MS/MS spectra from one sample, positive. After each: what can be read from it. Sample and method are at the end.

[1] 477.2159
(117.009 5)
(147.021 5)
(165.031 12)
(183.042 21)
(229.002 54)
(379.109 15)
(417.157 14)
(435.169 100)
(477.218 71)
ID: Tentative composition C22H39O7P2+. Likely class: Benzene and substituted derivatives. tR 3.9 min.
Annotated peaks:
477.218 C22H39O7P2+ (precursor)
435.169 C19H33O7P2+ loss of C3H6
417.157 C19H31O6P2+ loss of C3H8O
379.109 C15H25O7P2+ loss of C7H14
229.002 C5H11O6P2+
165.031 C5H10O4P+
147.021 C5H8O3P+

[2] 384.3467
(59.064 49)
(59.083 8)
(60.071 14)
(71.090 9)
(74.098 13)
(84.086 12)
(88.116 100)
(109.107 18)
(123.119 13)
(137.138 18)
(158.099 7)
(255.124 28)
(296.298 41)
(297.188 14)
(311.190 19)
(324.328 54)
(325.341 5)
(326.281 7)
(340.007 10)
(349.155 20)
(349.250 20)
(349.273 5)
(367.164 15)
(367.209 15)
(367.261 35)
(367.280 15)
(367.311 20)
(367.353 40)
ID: Tentative composition C23H46NO3+. tR 4.0 min.

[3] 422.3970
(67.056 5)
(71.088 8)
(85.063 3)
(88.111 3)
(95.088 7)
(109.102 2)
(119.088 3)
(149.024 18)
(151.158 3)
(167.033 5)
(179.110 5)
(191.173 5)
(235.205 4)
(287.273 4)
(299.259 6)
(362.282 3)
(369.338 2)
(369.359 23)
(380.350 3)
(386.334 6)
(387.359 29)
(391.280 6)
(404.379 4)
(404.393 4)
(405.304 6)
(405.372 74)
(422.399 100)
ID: Candidate ion formulas, none certain: C27H52NO2+, score 0.66. Assuming C27H52NO2+: assigned ions: 405.372 C27H49O2+, 387.359 C27H47O+, 380.350 C24H46NO2+, 235.205 C16H27O+. Neutral losses: NH3 to 405.372, H2O + NH3 to 387.359. tR 4.2 min.

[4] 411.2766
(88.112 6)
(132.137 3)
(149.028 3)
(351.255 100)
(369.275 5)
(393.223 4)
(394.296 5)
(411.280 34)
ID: Neutral losses: C2H4O2 to 351.255. By mass alone: 88.112 C5H14N+. tR 4.2 min.

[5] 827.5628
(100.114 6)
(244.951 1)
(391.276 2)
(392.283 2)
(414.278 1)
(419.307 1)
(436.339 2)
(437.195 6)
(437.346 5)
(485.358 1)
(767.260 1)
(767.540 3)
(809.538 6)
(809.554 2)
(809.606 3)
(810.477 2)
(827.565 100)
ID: Neutral losses: H2O to 809.554, C2H4O2 to 767.540. tR 4.2 min.

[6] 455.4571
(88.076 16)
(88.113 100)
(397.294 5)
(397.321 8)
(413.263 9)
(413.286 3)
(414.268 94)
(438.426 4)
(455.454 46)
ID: By mass alone: 88.113 C5H14N+, 88.076 C4H10NO+. tR 4.3 min.

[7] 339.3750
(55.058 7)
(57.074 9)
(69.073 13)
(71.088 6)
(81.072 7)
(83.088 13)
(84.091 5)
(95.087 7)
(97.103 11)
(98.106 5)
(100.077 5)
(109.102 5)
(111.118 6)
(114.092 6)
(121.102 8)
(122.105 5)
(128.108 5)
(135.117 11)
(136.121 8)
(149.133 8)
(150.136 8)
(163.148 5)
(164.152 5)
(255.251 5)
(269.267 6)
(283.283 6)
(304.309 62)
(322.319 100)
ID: By mass alone: 135.117 C10H15+, 128.108 C7H14NO+, 121.102 C9H13+, 114.092 C6H12NO+, 111.118 C8H15+, 109.102 C8H13+, 100.077 C5H10NO+. tR 4.5 min.

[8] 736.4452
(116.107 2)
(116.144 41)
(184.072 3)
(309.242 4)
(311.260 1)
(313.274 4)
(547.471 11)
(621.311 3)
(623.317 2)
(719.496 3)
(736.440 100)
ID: Candidate ion formulas, none certain: C36H66NO14+, score 0.17. By mass alone: 116.144 C7H18N+. tR 4.7 min.

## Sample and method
Run type: pooled QC
Data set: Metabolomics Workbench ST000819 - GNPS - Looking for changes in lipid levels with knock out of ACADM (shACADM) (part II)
